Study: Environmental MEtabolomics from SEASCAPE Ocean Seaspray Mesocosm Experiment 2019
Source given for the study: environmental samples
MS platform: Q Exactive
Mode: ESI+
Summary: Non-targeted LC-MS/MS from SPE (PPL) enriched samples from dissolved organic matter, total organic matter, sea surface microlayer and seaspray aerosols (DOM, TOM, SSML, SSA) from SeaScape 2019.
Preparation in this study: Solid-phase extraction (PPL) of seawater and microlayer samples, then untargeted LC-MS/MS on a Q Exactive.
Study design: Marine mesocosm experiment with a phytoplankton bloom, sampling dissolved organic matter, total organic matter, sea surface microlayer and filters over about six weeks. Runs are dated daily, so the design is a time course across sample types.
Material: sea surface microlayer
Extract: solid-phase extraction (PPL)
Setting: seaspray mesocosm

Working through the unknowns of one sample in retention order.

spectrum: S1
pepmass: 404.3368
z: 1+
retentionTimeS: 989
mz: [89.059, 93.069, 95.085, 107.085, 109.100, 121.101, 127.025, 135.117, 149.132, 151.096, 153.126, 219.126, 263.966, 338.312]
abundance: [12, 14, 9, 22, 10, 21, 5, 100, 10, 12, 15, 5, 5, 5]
assignment: [null, "C7H9+", "C7H11+", "C8H11+", "C8H13+", "C9H13+", null, "C10H15+", "C11H17+", "C6H15O4+", "C10H17O+", null, null, null]
ID: Tentative composition C22H46NO5+. A better scan would help confirm this. (p = 0.72)

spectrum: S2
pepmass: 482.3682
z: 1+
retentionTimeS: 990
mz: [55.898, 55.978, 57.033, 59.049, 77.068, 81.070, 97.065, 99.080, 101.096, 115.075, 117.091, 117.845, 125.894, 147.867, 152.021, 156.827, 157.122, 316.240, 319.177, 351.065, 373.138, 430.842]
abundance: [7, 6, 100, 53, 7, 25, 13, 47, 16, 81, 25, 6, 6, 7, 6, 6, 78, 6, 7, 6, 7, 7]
assignment: [null, null, "C3H5O+", "C3H7O+", null, "C6H9+", "C6H9O+", "C6H11O+", "C6H13O+", "C6H11O2+", "C6H13O2+", null, null, null, null, null, "C9H17O2+", null, null, null, null, null]
ID: Ion C24H52NO8+, likely [M+NH4]+ of C24H48O8; structure open. Likely class: Organooxygen compounds. (p = 0.87).
Possible structures for C24H48O8 [M+NH4]+ (probability): C=CCOCC(C)OCC(C)OCC(C)OCC(C)OCC(C)OCC(C)OCC(C)O (in silico), p=0.22; none of these, p=0.78

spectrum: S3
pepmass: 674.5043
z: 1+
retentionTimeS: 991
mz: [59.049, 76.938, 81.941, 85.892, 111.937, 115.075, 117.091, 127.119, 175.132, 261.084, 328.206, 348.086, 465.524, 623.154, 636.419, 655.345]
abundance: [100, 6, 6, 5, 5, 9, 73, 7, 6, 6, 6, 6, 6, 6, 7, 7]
assignment: ["C3H7O+", null, null, null, null, "C6H11O2+", "C6H13O2+", null, "C9H19O3+", null, null, null, null, null, null, null]
ID: Likely PPG (11), CC(O)COC(C)COC(C)COC(C)COC(C)COC(C)COC(C)COC(C)COC(C)COC(C)COC(C)CO (C33H68O12, [M+NH4]+). Likely class: Organooxygen compounds. (p = 0.90).
Possible structures for C33H68O12 [M+NH4]+ (probability): PPG (11), CC(O)COC(C)COC(C)COC(C)COC(C)COC(C)COC(C)COC(C)COC(C)COC(C)COC(C)CO, p=0.90; none of these, p=0.10

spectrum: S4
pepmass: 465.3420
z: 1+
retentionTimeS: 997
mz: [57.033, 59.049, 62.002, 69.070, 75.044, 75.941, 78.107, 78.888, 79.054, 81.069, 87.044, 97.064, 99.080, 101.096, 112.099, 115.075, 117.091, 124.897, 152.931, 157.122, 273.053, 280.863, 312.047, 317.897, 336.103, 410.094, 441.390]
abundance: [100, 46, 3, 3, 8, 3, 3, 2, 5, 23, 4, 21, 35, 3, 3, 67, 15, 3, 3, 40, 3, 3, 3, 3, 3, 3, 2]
assignment: ["C3H5O+", "C3H7O+", null, null, "C3H7O2+", null, null, null, "C6H7+", "C6H9+", "C4H7O2+", "C6H9O+", "C6H11O+", null, null, "C6H11O2+", "C6H13O2+", null, null, "C9H17O2+", null, null, null, null, null, null, null]
ID: Ion C24H49O8+, likely [M+H]+ of C24H48O8; structure open. Likely class: Organooxygen compounds. (p = 0.88).
Possible structures (probability): C=CCOCC(C)OCC(C)OCC(C)OCC(C)OCC(C)OCC(C)OCC(C)O as [M+H]+ (in silico), p=0.16; PPG (8), CC(O)COC(C)COC(C)COC(C)COC(C)COC(C)COC(C)COC(C)CO as [M+H-H2O]+, p=0.10; none of these, p=0.74

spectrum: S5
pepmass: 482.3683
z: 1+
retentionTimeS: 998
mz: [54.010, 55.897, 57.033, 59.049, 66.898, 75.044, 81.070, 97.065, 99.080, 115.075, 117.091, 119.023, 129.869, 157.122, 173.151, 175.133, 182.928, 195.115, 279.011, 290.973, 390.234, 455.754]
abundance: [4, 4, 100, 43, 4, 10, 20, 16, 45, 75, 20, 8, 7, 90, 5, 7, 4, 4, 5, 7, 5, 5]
assignment: [null, null, "C3H5O+", "C3H7O+", null, "C3H7O2+", "C6H9+", "C6H9O+", "C6H11O+", "C6H11O2+", "C6H13O2+", null, null, "C9H17O2+", null, "C9H19O3+", null, null, null, null, null, null]
ID: Ion C24H52NO8+, likely [M+NH4]+ of C24H48O8; structure open. Likely class: Organooxygen compounds. (p = 0.88).
Possible structures for C24H48O8 [M+NH4]+ (probability): C=CCOCC(C)OCC(C)OCC(C)OCC(C)OCC(C)OCC(C)OCC(C)O (in silico), p=0.22; none of these, p=0.78

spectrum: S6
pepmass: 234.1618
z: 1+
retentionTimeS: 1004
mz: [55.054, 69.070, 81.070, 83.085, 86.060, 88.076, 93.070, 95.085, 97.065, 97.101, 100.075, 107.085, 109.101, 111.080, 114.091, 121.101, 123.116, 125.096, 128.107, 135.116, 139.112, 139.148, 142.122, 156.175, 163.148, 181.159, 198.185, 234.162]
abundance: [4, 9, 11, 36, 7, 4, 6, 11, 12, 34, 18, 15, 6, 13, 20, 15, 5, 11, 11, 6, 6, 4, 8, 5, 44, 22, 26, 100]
assignment: ["C4H7+", "C5H9+", "C6H9+", "C6H11+", "C4H8NO+", "C4H10NO+", "C7H9+", "C7H11+", "C6H9O+", "C7H13+", "C5H10NO+", "C8H11+", "C8H13+", "C7H11O+", "C6H12NO+", "C9H13+", "C9H15+", "C8H13O+", "C7H14NO+", null, null, "C10H19+ (C2H6ClNO lost)", "C8H16NO+ (C4H9Cl lost)", "C10H22N+ (C2H3ClO lost)", null, null, "C12H24NO+ (HCl lost)", "C12H25ClNO+ (precursor)"]
ID: Tentative composition C12H25ClNO+. (p = 0.79)

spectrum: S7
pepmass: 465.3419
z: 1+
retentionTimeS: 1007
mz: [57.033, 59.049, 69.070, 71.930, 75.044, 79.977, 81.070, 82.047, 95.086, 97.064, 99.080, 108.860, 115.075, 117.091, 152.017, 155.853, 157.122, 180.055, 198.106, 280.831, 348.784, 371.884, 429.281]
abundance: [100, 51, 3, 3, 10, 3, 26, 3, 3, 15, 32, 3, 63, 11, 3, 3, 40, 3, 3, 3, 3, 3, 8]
assignment: ["C3H5O+", "C3H7O+", null, null, "C3H7O2+", null, "C6H9+", null, null, "C6H9O+", "C6H11O+", null, "C6H11O2+", "C6H13O2+", null, null, "C9H17O2+", null, null, null, null, null, null]
ID: Ion C24H49O8+, likely [M+H]+ of C24H48O8; structure open. Likely class: Organooxygen compounds. (p = 0.88).
Possible structures (probability): C=CCOCC(C)OCC(C)OCC(C)OCC(C)OCC(C)OCC(C)OCC(C)O as [M+H]+ (in silico), p=0.16; PPG (8), CC(O)COC(C)COC(C)COC(C)COC(C)COC(C)COC(C)COC(C)CO as [M+H-H2O]+, p=0.10; none of these, p=0.74

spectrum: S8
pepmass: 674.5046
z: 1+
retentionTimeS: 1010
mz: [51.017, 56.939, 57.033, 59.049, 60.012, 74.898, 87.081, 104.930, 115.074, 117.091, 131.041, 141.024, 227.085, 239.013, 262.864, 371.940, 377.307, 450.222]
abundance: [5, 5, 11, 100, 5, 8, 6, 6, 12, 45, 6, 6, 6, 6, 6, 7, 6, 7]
assignment: [null, null, "C3H5O+", "C3H7O+", null, null, "C5H11O+", null, "C6H11O2+", "C6H13O2+", null, null, null, null, null, null, null, null]
ID: Likely PPG (11), CC(O)COC(C)COC(C)COC(C)COC(C)COC(C)COC(C)COC(C)COC(C)COC(C)COC(C)CO (C33H68O12, [M+NH4]+). A better scan would help confirm this. (p = 0.77).
Possible structures for C33H68O12 [M+NH4]+ (probability): PPG (11), CC(O)COC(C)COC(C)COC(C)COC(C)COC(C)COC(C)COC(C)COC(C)COC(C)COC(C)CO, p=0.77; none of these, p=0.23

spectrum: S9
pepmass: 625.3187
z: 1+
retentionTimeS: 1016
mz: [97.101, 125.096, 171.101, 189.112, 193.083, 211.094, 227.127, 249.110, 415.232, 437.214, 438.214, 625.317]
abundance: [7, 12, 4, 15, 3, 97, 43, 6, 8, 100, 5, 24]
assignment: ["C7H13+", "C8H13O+", "C9H15O3+", "C9H17O4+", null, "C9H16NaO4+", "C12H19O4+", "C12H18NaO4+", "C21H35O8+", "C21H34NaO8+", null, "C30H50NaO12+ (precursor)"]
ID: Tentative composition C30H50NaO12+.

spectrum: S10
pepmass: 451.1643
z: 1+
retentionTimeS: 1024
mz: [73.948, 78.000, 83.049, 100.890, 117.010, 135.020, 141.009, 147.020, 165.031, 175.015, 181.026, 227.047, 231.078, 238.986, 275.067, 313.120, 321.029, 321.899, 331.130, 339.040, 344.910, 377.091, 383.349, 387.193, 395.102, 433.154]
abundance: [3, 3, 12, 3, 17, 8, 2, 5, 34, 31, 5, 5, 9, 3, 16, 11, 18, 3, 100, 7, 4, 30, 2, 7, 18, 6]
assignment: [null, null, "C5H7O+", null, null, "C4H8O3P+", null, "C5H8O3P+", "C5H10O4P+", "C6H8O4P+", "C5H10O5P+", "C10H12O4P+", "C10H16O4P+", null, null, "C15H22O5P+", "C11H15O7P2+", null, null, null, null, "C15H23O7P2+ (C4H10O lost)", null, null, "C15H25O8P2+ (C4H8 lost)", "C19H31O7P2+ (H2O lost)"]
ID: Tentative composition C19H33O8P2+. (p = 0.61)

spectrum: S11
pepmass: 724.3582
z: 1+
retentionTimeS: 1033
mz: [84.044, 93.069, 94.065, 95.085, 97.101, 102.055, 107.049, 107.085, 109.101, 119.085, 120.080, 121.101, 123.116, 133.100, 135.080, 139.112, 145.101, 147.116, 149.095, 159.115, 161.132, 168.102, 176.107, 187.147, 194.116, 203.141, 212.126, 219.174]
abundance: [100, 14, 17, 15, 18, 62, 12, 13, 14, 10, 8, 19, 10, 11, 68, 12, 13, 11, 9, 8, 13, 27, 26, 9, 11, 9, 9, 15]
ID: By mass alone: 168.102 C9H14NO2+, 161.132 C12H17+, 145.101 C11H13+, 139.112 C9H15O+, 135.080 C9H11O+, 121.101 C9H13+, 109.101 C8H13+, 107.085 C8H11+, 107.049 C7H7O+, 102.055 C4H8NO2+, 97.101 C7H13+, 95.085 C7H11+, 94.065 C6H8N+, 93.069 C7H9+, 84.044 C4H6NO+. Formula candidates: C29H58NO19+ (89% of fragment height). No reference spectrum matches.

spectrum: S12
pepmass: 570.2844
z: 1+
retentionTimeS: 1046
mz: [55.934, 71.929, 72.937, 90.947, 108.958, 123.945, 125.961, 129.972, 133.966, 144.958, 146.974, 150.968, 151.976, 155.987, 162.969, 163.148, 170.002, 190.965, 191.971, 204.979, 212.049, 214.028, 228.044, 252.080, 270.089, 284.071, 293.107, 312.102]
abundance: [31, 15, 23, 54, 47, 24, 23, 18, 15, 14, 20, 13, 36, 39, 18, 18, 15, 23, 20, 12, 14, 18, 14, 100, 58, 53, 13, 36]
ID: By mass alone: 163.148 C12H19+. No formula scored well. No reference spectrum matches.

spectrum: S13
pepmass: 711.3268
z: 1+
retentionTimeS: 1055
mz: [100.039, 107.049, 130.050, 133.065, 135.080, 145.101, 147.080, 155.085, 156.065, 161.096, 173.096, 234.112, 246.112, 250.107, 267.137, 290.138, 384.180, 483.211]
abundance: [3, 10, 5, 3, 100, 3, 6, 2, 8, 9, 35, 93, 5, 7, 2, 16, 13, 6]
assignment: [null, "C7H7O+", "C5H8NO3+", null, "C9H11O+", null, "C10H11O+", null, "C7H10NO3+", "C11H13O+", "C12H13O+", "C13H16NO3+", "C14H16NO3+", "C13H16NO4+", null, "C16H20NO4+", "C22H26NO5+", "C26H31N2O7+"]
ID: Tentative composition C41H47N2O9+. (p = 0.71)

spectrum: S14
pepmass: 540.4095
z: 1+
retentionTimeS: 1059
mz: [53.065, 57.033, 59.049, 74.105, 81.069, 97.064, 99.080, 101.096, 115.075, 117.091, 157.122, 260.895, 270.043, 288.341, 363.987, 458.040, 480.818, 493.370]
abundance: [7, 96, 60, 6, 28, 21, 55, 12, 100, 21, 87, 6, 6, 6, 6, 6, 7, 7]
assignment: [null, "C3H5O+", "C3H7O+", null, "C6H9+", "C6H9O+", "C6H11O+", "C6H13O+", "C6H11O2+", "C6H13O2+", "C9H17O2+", null, null, null, null, null, null, null]
ID: Ion C27H58NO9+, likely [M+NH4]+ of C27H54O9; structure open. Likely class: Organooxygen compounds. (p = 0.90).
Possible structures for C27H54O9 [M+NH4]+ (probability): C=CCOCC(C)OCC(C)OCC(C)OCC(C)OCC(C)OCC(C)OCC(C)OCC(C)O (in silico), p=0.19; C=CCOC(C)COC(C)COC(C)COC(C)COC(C)COC(C)COC(C)COC(C)CO (in silico), p=0.03; none of these, p=0.78

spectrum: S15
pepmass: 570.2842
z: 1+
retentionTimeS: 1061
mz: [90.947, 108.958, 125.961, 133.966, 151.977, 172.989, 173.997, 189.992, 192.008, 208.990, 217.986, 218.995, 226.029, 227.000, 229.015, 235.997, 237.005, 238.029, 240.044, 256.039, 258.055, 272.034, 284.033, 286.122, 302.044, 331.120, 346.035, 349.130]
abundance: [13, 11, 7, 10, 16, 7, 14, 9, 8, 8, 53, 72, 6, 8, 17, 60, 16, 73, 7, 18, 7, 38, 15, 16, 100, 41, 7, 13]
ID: Formula candidates: C27H44N3O8S+ (93% of fragment height). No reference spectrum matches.

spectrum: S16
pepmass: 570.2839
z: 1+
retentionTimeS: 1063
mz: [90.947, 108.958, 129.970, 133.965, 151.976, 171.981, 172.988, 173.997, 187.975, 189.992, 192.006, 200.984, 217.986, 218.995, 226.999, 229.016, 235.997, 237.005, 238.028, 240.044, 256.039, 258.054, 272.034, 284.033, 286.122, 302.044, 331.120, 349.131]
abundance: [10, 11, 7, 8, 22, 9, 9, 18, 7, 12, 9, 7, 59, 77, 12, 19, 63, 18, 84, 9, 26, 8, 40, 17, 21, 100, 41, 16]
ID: Formula candidates: C27H44N3O8S+ (94% of fragment height). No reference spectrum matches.

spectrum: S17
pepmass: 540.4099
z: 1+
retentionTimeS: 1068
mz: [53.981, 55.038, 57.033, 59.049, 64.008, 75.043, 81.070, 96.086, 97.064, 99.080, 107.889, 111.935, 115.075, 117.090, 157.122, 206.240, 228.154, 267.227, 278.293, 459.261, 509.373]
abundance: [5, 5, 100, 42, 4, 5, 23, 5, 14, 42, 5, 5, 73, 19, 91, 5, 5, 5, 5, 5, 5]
assignment: [null, null, "C3H5O+", "C3H7O+", null, "C3H7O2+", "C6H9+", null, "C6H9O+", "C6H11O+", null, null, "C6H11O2+", "C6H13O2+", "C9H17O2+", null, null, null, null, null, null]
ID: Ion C27H58NO9+, likely [M+NH4]+ of C27H54O9; structure open. Likely class: Organooxygen compounds. (p = 0.89).
Possible structures for C27H54O9 [M+NH4]+ (probability): C=CCOCC(C)OCC(C)OCC(C)OCC(C)OCC(C)OCC(C)OCC(C)OCC(C)O (in silico), p=0.19; C=CCOC(C)COC(C)COC(C)COC(C)COC(C)COC(C)COC(C)COC(C)CO (in silico), p=0.03; none of these, p=0.78

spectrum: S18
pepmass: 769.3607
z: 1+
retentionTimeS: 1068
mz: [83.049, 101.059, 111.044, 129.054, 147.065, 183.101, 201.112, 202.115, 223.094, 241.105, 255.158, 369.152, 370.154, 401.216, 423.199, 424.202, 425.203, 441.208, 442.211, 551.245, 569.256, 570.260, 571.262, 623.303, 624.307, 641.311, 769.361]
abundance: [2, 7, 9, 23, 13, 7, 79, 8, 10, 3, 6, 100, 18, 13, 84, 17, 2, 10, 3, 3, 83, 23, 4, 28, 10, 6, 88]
assignment: [null, "C5H9O2+", "C6H7O2+", "C6H9O3+", "C6H11O4+", "C10H15O3+", "C10H17O4+", null, "C10H16NaO4+", null, "C14H23O4+", "C16H26NaO8+", null, "C20H33O8+", "C20H32NaO8+", null, null, "C20H34NaO9+", null, null, "C26H42NaO12+", null, null, "C30H48NaO12+", null, "C30H50NaO13+", "C36H58NaO16+ (precursor)"]
ID: Ion C36H58NaO16+, likely [M+Na]+ of C36H58O16; structure open. Another ion of the same compound would help confirm this. (p = 0.77)

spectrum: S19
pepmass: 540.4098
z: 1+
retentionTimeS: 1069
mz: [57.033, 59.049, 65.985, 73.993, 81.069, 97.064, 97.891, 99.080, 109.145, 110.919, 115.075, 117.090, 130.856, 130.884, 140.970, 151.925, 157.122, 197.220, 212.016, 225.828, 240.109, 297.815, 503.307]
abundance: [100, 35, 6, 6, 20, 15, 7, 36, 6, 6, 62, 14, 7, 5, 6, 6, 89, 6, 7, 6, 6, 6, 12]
assignment: ["C3H5O+", "C3H7O+", null, null, "C6H9+", "C6H9O+", null, "C6H11O+", null, null, "C6H11O2+", "C6H13O2+", null, null, null, null, "C9H17O2+", null, null, null, null, null, null]
ID: Ion C27H58NO9+, likely [M+NH4]+ of C27H54O9; structure open. Likely class: Organooxygen compounds. (p = 0.88).
Possible structures for C27H54O9 [M+NH4]+ (probability): C=CCOCC(C)OCC(C)OCC(C)OCC(C)OCC(C)OCC(C)OCC(C)OCC(C)O (in silico), p=0.19; C=CCOC(C)COC(C)COC(C)COC(C)COC(C)COC(C)COC(C)COC(C)CO (in silico), p=0.03; none of these, p=0.78
